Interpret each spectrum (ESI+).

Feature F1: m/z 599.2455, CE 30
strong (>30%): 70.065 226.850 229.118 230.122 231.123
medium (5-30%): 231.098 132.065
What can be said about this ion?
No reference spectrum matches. No formula scored well. Low-mass fragments fit 132.065 C5H10NO3+, 70.065 C4H8N+. Possible markers: 70.065 (proline immonium).

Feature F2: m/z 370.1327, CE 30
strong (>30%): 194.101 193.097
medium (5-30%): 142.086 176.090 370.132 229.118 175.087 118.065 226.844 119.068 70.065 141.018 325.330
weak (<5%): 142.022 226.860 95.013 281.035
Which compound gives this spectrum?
The ion is C16H21N2O8+. Class: Organooxygen compounds. What was isolated is the M+1 isotope of that ion.

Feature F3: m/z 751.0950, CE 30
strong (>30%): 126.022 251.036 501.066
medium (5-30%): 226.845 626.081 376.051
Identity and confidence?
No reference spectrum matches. Candidate ion formulas, none certain: C18H33N4O24P2+ 0.08.
